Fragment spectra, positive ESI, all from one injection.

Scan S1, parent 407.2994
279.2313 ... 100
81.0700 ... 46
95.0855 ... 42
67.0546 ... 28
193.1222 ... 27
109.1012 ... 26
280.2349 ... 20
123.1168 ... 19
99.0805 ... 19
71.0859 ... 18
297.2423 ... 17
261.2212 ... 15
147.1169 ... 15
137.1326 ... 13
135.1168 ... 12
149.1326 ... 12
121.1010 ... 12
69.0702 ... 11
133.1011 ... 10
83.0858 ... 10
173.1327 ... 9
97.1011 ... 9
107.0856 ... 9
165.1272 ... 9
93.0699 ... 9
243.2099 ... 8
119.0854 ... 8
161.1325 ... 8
Likely formula C21H42O7 ([M+H]+, ion C21H43O7+). Retention time: 3.8 min.
Peaks: 67.0546 = C5H7+; 69.0702 = C5H9+; 71.0859 = C5H11+; 81.0700 = C6H9+; 83.0858 = C6H11+; 93.0699 = C7H9+; 95.0855 = C7H11+; 97.1011 = C7H13+; 99.0805 = C6H11O+; 107.0856 = C8H11+; 109.1012 = C8H13+; 119.0854 = C9H11+; 123.1168 = C9H15+; 133.1011 = C10H13+; 135.1168 = C10H15+; 137.1326 = C10H17+; 147.1169 = C11H15+; 149.1326 = C11H17+; 161.1325 = C12H17+; 165.1272 = C11H17O+; 173.1327 = C13H17+; 193.1222 = C12H17O2+; 243.2099 = C18H27+; 261.2212 = C18H29O+; 279.2313 = C18H31O2+; 297.2423 = C18H33O3+

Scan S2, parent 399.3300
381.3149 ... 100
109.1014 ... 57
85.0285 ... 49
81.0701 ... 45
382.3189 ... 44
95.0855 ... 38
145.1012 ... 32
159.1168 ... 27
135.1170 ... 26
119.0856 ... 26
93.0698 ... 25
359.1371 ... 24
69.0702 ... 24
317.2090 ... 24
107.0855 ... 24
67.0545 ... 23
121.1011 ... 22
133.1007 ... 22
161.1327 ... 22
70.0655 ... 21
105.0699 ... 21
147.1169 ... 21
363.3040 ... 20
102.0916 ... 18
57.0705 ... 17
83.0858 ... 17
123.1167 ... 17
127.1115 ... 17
Fragments with one fitting formula: 161.1327 C12H17+, 159.1168 C12H15+, 147.1169 C11H15+, 145.1012 C11H13+, 135.1170 C10H15+, 123.1167 C9H15+, 119.0856 C9H11+, 109.1014 C8H13+, 107.0855 C8H11+, 105.0699 C8H9+, 95.0855 C7H11+, 93.0698 C7H9+, 85.0285 C4H5O2+, 83.0858 C6H11+, 81.0701 C6H9+, 70.0655 C4H8N+, 69.0702 C5H9+, 67.0545 C5H7+, 57.0705 C4H9+. Often a marker: 70.0655 (proline immonium); isomers are possible. Formula: undetermined. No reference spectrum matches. Retention time: 3.8 min.

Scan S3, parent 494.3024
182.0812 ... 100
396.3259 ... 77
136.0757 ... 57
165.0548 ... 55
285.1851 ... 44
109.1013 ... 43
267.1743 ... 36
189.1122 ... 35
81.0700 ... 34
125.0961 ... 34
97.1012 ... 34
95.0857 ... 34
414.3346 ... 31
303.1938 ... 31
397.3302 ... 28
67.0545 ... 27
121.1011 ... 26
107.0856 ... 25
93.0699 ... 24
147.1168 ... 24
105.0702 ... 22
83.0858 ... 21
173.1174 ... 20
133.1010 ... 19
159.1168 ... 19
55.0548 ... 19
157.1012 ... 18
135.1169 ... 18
Mass differences fit HPO3 to 414.3346, H3PO4 to 396.3259. Fragments with one fitting formula: 159.1168 C12H15+, 157.1012 C12H13+, 147.1168 C11H15+, 135.1169 C10H15+, 133.1010 C10H13+, 109.1013 C8H13+, 107.0856 C8H11+, 105.0702 C8H9+, 97.1012 C7H13+, 95.0857 C7H11+, 93.0699 C7H9+, 83.0858 C6H11+, 81.0700 C6H9+, 67.0545 C5H7+, 55.0548 C4H7+. Formula candidates: C27H45NO5P+ (100% of fragment height). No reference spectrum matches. Retention time: 3.8 min.

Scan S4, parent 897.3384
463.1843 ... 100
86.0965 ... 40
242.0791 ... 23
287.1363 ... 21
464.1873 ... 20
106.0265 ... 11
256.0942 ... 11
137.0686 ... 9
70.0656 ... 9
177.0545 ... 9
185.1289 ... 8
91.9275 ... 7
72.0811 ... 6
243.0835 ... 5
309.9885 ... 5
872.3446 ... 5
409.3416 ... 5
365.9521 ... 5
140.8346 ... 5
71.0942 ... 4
Fragments with one fitting formula: 86.0965 C5H12N+, 72.0811 C4H10N+, 70.0656 C4H8N+. Often a marker: 86.0965 (leucine or isoleucine immonium); isomers are possible. Formula: undetermined. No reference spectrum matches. Retention time: 3.8 min.

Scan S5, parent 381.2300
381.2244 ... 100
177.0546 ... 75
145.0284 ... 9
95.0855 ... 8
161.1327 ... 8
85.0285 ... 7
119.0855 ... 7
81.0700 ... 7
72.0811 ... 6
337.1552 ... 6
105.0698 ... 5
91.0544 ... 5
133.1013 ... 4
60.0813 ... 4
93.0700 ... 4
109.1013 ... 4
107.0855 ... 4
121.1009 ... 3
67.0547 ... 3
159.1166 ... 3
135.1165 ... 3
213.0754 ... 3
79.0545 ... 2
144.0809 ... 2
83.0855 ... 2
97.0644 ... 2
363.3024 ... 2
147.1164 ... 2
Best ion formula, uncertain: C21H33O6+. This spectrum alone may not be enough to confirm it. Retention time: 3.8 min.
Peaks: 67.0547 = C5H7+; 81.0700 = C6H9+; 85.0285 = C4H5O2+; 91.0544 = C7H7+; 93.0700 = C7H9+; 95.0855 = C7H11+; 105.0698 = C8H9+; 107.0855 = C8H11+; 109.1013 = C8H13+; 119.0855 = C9H11+; 133.1013 = C10H13+; 145.0284 = C9H5O2+; 161.1327 = C12H17+; 177.0546 = C10H9O3+; 381.2244 = C21H33O6+ (precursor)

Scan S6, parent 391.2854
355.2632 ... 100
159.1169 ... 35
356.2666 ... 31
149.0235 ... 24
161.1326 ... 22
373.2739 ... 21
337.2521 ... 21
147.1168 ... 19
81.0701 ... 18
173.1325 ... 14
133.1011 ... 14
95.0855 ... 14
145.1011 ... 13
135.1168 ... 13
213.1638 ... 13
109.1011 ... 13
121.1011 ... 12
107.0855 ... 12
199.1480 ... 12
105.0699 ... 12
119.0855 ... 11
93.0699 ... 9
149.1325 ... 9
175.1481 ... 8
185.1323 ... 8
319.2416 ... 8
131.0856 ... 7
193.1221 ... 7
[M+H-H2O]+ of C24H40O5; probably cholic acid, CC(CCC(=O)O)C1CCC2C3C(O)CC4CC(O)CCC4(C)C3CC(O)C12C or a near isomer. Retention time: 3.8 min.
Possible structures (probability): cholic acid, CC(CCC(=O)O)C1CCC2C3C(O)CC4CC(O)CCC4(C)C3CC(O)C12C as [M+H-H2O]+ 0.35; CC(CCC(=O)O)C1CCC2C3CCC4CC(O)CCC4(C)C34OC4CC12C as [M+H]+ 0.04; 3beta-Hydroxy-11-oxo-5beta-cholan-24-oic Acid, CC(CCC(=O)O)C1CCC2C3CCC4CC(O)CCC4(C)C3C(=O)CC12C as [M+H]+ 0.04; CC(CCC(=O)O)C1CCC2C3C(O)CC4CC(O)CCC4(C)C3C(O)CC12C as [M+H-H2O]+ 0.04; 3alpha,12alpha,15alpha-Trihydroxy-5beta-cholan-24-oic Acid, CC(CCC(=O)O)C1CC(O)C2C3CCC4CC(O)CCC4(C)C3CC(O)C12C as [M+H-H2O]+ 0.04; not listed 0.49
Peaks: 81.0701 = C6H9+; 93.0699 = C7H9+; 95.0855 = C7H11+; 105.0699 = C8H9+; 107.0855 = C8H11+; 109.1011 = C8H13+; 119.0855 = C9H11+; 131.0856 = C10H11+; 133.1011 = C10H13+; 135.1168 = C10H15+; 145.1011 = C11H13+; 147.1168 = C11H15+; 149.0235 = C8H5O3+; 149.1325 = C11H17+; 159.1169 = C12H15+; 161.1326 = C12H17+; 173.1325 = C13H17+; 175.1481 = C13H19+; 185.1323 = C14H17+; 193.1221 = C12H17O2+; 199.1480 = C15H19+; 213.1638 = C16H21+; 319.2416 = C24H31+; 337.2521 = C24H33O+; 355.2632 = C24H35O2+; 373.2739 = C24H37O3+

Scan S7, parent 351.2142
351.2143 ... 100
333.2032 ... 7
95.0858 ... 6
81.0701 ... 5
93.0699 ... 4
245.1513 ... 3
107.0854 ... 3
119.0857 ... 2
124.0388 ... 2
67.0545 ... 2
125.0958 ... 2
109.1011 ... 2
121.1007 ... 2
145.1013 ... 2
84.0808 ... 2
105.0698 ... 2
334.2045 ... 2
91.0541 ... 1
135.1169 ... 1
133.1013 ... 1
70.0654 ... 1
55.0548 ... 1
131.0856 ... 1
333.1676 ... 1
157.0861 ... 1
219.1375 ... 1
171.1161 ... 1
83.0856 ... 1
Mass differences fit H2O to 333.2032. Fragments with one fitting formula: 145.1013 C11H13+, 135.1169 C10H15+, 133.1013 C10H13+, 131.0856 C10H11+, 119.0857 C9H11+, 109.1011 C8H13+, 107.0854 C8H11+, 105.0698 C8H9+, 95.0858 C7H11+, 93.0699 C7H9+, 91.0541 C7H7+, 84.0808 C5H10N+, 83.0856 C6H11+, 81.0701 C6H9+, 70.0654 C4H8N+, 67.0545 C5H7+, 55.0548 C4H7+. Often a marker: 91.0541 (benzyl or tropylium), 84.0808 (lysine or pipecolate immonium), 70.0654 (proline immonium); isomers are possible. Formula: undetermined. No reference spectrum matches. Retention time: 3.9 min.

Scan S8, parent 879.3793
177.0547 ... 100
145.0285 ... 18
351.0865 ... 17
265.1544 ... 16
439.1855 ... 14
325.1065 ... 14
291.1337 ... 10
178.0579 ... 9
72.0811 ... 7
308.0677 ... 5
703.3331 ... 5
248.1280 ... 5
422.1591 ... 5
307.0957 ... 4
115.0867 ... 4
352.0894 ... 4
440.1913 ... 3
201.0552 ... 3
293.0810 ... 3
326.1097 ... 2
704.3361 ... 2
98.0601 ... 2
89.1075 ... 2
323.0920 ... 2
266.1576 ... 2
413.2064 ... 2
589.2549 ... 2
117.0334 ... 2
Likely formula C48H54N4O12 ([M+H]+, ion C48H55N4O12+). Retention time: 3.8 min.
Peaks: 72.0811 = C4H10N+; 145.0285 = C9H5O2+; 177.0547 = C10H9O3+; 248.1280 = C14H18NO3+; 265.1544 = C14H21N2O3+; 291.1337 = C15H19N2O4+; 308.0677 = C16H10N3O4+

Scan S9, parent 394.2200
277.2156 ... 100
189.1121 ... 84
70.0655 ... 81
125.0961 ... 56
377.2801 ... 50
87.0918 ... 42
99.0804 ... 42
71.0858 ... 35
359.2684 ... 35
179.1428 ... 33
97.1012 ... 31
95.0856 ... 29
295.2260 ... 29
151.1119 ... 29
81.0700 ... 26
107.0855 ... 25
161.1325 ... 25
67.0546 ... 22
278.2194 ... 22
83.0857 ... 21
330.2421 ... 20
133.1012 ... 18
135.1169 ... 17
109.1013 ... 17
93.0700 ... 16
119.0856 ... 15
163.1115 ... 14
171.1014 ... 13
Fragments with one fitting formula: 161.1325 C12H17+, 135.1169 C10H15+, 133.1012 C10H13+, 119.0856 C9H11+, 109.1013 C8H13+, 107.0855 C8H11+, 97.1012 C7H13+, 95.0856 C7H11+, 93.0700 C7H9+, 87.0918 C4H11N2+, 83.0857 C6H11+, 81.0700 C6H9+, 71.0858 C5H11+, 70.0655 C4H8N+, 67.0546 C5H7+. Often a marker: 70.0655 (proline immonium); isomers are possible. Formula: undetermined. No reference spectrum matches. Retention time: 3.8 min.

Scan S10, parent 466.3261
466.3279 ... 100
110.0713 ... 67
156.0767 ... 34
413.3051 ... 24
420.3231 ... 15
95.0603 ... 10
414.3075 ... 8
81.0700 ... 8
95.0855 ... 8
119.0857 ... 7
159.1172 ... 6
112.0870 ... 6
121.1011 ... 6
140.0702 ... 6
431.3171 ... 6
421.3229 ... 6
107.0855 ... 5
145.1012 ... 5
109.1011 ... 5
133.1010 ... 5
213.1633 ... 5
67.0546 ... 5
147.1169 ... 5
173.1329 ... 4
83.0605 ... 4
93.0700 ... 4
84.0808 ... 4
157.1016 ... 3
Best ion formula, uncertain: C25H44N3O5+. Retention time: 3.8 min.
Possible structures for C25H43N3O5 [M+H]+ (probability): O=C(O)CCCCCCCCCCCCCCCCCC(=O)NC(Cc1cnc[nH]1)C(=O)O (in silico) 0.10; not listed 0.90
Peaks: 67.0546 = C5H7+; 81.0700 = C6H9+; 83.0605 = C4H7N2+; 84.0808 = C5H10N+; 93.0700 = C7H9+; 95.0603 = C5H7N2+; 95.0855 = C7H11+; 107.0855 = C8H11+; 109.1011 = C8H13+; 110.0713 = C5H8N3+; 112.0870 = C5H10N3+; 119.0857 = C9H11+; 133.1010 = C10H13+; 140.0702 = C7H10NO2+; 145.1012 = C11H13+; 147.1169 = C11H15+; 156.0767 = C6H10N3O2+; 157.1016 = C12H13+; 159.1172 = C12H15+; 173.1329 = C13H17+; 213.1633 = C16H21+; 420.3231 = C24H42N3O3+; 466.3279 = C25H44N3O5+ (precursor)

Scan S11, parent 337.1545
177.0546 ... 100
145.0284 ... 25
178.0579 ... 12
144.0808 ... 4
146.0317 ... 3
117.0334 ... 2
[M+H]+ of C20H20N2O3, probably COc1cc(C=CC(=O)NCCc2c[nH]c3ccccc23)ccc1O. Retention time: 3.8 min.
Possible structures for C20H20N2O3 [M+H]+ (probability): COc1cc(C=CC(=O)NCCc2c[nH]c3ccccc23)ccc1O 0.76; not listed 0.24
Peaks: 145.0284 = C9H5O2+; 177.0546 = C10H9O3+ feruloyl acylium

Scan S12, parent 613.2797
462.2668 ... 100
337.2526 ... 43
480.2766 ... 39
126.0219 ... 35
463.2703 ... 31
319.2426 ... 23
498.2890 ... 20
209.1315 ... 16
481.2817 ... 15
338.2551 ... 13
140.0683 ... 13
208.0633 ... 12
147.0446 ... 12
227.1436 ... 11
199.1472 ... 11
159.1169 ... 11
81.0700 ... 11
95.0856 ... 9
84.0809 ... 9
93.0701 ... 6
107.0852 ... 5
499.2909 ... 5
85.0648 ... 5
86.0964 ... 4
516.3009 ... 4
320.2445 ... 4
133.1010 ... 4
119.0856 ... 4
[M+NH4]+ of C26H45NO10S2; a weak lead is 3-Sulfocholyltaurine, CC(CCC(=O)NCCS(=O)(=O)O)C1CCC2C3C(O)CC4CC(OS(=O)(=O)O)CCC4(C)C3CC(O)C12C or something close to it. Class: Steroids and steroid derivatives. Retention time: 3.8 min.
Possible structures for C26H45NO10S2 [M+NH4]+ (probability): 3-Sulfocholyltaurine, CC(CCC(=O)NCCS(=O)(=O)O)C1CCC2C3C(O)CC4CC(OS(=O)(=O)O)CCC4(C)C3CC(O)C12C 0.28; CC(CCC(=O)NCCS(=O)(=O)O)C1CCC2C3C(OS(=O)(=O)O)CC4CC(O)CCC4(C)C3CC(O)C12C 0.14; CC(CCC(=O)NCCS(=O)(=O)O)C1CCC2C3C(O)CC4CC(O)CCC4(C)C3CC(OS(=O)(=O)O)C12C (in silico) 0.03; not listed 0.55
Peaks: 81.0700 = C6H9+; 84.0809 = C5H10N+; 85.0648 = C5H9O+; 86.0964 = C5H12N+; 93.0701 = C7H9+; 95.0856 = C7H11+; 107.0852 = C8H11+; 119.0856 = C9H11+; 126.0219 = C2H8NO3S+; 133.1010 = C10H13+; 147.0446 = C9H7O2+; 159.1169 = C12H15+; 199.1472 = C15H19+; 208.0633 = C7H14NO4S+; 227.1436 = C16H19O+; 498.2890 = C23H48NO6S2+; 516.3009 = C26H46NO7S+

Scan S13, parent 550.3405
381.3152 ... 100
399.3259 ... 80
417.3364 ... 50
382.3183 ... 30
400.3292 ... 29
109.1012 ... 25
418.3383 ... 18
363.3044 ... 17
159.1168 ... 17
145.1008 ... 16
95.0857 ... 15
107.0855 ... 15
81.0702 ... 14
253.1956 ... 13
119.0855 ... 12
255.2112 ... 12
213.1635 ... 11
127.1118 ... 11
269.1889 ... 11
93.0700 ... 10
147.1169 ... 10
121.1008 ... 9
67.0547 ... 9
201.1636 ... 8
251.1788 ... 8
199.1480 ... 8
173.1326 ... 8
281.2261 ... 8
Likely formula C27H48O8S ([M+NH4]+, ion C27H52NO8S+). Class: Steroids and steroid derivatives. Retention time: 3.8 min.
Possible structures for C27H48O8S [M+NH4]+ (probability): CC(CCCC(C)(O)COS(=O)(=O)O)C1CCC2C3C(O)CC4CC(O)CCC4(C)C3CC(O)C12C 0.14; 5b-Cyprinol sulfate, CC(CCCC(CO)COS(=O)(=O)O)C1CCC2C3C(O)CC4CC(O)CCC4(C)C3CC(O)C12C 0.06; CC(CO)C(CCC(C)C1CCC2C3C(O)CC4CC(O)CCC4(C)C3CC(O)C12C)OS(=O)(=O)O (in silico) 0.03; not listed 0.77
Peaks: 67.0547 = C5H7+; 81.0702 = C6H9+; 93.0700 = C7H9+; 95.0857 = C7H11+; 107.0855 = C8H11+; 109.1012 = C8H13+; 119.0855 = C9H11+; 127.1118 = C8H15O+; 145.1008 = C11H13+; 147.1169 = C11H15+; 159.1168 = C12H15+; 173.1326 = C13H17+; 199.1480 = C15H19+; 201.1636 = C15H21+; 213.1635 = C16H21+; 251.1788 = C19H23+; 253.1956 = C19H25+; 255.2112 = C19H27+; 269.1889 = C19H25O+; 281.2261 = C21H29+; 399.3259 = C24H47O2S+; 417.3364 = C24H49O3S+

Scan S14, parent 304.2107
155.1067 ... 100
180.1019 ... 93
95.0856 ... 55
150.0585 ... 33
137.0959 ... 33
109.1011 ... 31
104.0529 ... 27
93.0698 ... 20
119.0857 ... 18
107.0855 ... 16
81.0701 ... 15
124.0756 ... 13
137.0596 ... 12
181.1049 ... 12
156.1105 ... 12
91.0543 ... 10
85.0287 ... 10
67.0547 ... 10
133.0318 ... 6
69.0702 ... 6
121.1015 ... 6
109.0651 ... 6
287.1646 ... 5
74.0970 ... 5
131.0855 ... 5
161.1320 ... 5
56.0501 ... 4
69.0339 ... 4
Fragments with one fitting formula: 119.0857 C9H11+, 109.1011 C8H13+, 107.0855 C8H11+, 95.0856 C7H11+, 93.0698 C7H9+, 91.0543 C7H7+, 85.0287 C4H5O2+, 81.0701 C6H9+, 69.0702 C5H9+, 67.0547 C5H7+. Formula candidates: C15H30NO5+ (68% of fragment height). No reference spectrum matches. Retention time: 3.8 min.

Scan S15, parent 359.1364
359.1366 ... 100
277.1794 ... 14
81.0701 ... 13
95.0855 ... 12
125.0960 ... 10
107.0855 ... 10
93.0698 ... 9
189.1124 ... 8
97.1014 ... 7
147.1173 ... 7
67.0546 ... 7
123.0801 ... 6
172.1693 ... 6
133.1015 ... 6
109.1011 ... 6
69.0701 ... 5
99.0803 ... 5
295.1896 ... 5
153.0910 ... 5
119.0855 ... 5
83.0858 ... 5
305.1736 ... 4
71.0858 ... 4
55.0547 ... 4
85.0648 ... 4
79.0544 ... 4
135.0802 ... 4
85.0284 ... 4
The ion is C20H20N2NaO3+. This ion alone may not settle the call. Retention time: 3.8 min.
Peaks: 55.0547 = C4H7+; 67.0546 = C5H7+; 69.0701 = C5H9+; 71.0858 = C5H11+; 79.0544 = C6H7+; 81.0701 = C6H9+; 83.0858 = C6H11+; 85.0284 = C4H5O2+; 85.0648 = C5H9O+; 93.0698 = C7H9+; 95.0855 = C7H11+; 97.1014 = C7H13+; 99.0803 = C6H11O+; 107.0855 = C8H11+; 109.1011 = C8H13+; 119.0855 = C9H11+; 123.0801 = C8H11O+; 125.0960 = C8H13O+; 133.1015 = C10H13+; 135.0802 = C9H11O+; 147.1173 = C11H15+; 153.0910 = C9H13O2+; 359.1366 = C20H20N2NaO3+ (precursor)

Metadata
Organism: Mus musculus
Mass spectrometer: Q Exactive
Preparation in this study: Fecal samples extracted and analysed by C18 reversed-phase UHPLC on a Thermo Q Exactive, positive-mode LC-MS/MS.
Sample: material: feces; method: C18 RP UHPLC, Q Exactive, positive mode; strain: C57BL/6N; treatment: sleep disruption; latitude and longitude as deposited: 42.06 N, 87.67 W; time: before sleep disruption; medium: regular chow diet
Data set: ONR MouseStudy
Tags: Sleep Disruption
